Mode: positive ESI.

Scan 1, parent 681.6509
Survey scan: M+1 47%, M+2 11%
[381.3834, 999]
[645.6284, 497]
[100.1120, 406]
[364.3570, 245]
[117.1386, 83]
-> [M+H]+ of C42H84N2O4; a weak lead is CCCCCCC(O)CCCCCCCCCCC(=O)NCCCCCCNC(=O)CCCCCCCCCCC(O)CCCCCC or something close to it. Likely class: Fatty Acyls. (p = 0.51). RT 999 s.
Peak formulas, by exact mass: 100.1120 C6H14N+ | 117.1386 C6H17N2+ | 364.3570 C24H46NO+ | 381.3834 C24H49N2O+ | 645.6284 C42H81N2O2+
Ranked candidates for C42H84N2O4 [M+H]+: CCCCCCC(O)CCCCCCCCCCC(=O)NCCCCCCNC(=O)CCCCCCCCCCC(O)CCCCCC: 51% | not listed: 49%

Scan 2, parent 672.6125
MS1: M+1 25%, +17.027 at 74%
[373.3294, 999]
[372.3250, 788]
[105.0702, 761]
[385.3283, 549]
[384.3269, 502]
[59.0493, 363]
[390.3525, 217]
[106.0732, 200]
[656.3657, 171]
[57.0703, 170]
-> Low-mass fragments fit 105.0702 C8H9+, 59.0493 C3H7O+, 57.0703 C4H9+. Ranked ion formulas (unconfirmed): C40H82NO6+ (score 0.25, explains 36%). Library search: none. RT 1003 s.

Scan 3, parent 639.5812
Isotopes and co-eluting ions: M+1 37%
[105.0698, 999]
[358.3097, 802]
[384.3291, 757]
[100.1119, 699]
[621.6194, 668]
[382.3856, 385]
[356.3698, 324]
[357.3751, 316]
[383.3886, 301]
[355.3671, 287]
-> Low-mass fragments fit 105.0698 C8H9+, 100.1119 C6H14N+. No formula scored well. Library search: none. RT 1010 s.

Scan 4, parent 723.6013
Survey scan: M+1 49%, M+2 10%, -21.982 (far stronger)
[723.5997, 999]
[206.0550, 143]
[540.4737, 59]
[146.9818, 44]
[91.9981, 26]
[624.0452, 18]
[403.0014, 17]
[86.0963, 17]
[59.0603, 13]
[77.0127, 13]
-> Low-mass fragments fit 86.0963 C5H12N+, 59.0603 C2H7N2+. No formula scored well. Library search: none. RT 1010 s.

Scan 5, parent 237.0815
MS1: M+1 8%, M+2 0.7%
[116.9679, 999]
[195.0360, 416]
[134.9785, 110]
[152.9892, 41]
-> Reads as calcium adduct ion (CaC8H21O3S+). (p = 0.93). RT 1023 s.

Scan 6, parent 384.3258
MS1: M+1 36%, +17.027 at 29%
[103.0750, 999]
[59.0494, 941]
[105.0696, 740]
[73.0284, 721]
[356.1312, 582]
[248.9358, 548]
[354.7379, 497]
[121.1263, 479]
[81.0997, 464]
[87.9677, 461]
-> Ion formula probably C26H42NO+. Much of the strong signal is not assigned to this ion. RT 1030 s.

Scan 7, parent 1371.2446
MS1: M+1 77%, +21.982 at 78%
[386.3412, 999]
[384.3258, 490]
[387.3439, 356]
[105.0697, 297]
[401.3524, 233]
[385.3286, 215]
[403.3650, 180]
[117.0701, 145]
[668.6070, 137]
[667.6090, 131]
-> Low-mass fragments fit 117.0701 C9H9+, 105.0697 C8H9+. No formula scored well. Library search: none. RT 1032 s.

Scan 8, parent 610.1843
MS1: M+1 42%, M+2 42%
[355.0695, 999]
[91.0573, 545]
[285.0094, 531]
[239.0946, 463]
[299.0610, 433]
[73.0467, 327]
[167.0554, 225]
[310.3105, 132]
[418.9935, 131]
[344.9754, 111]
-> Likely siloxane background ion. (p = 0.95). RT 1050 s.

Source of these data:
Organism or sample type: Homo sapiens
Mass spectrometer: Thermo Q Exactive Orbitrap
Run details: method: reversed phase C30, positive mode; treatment: 13C3 serine tracer; strain: A549; material: lung cancer cells; genotype: wild type; time: 24 hours
Data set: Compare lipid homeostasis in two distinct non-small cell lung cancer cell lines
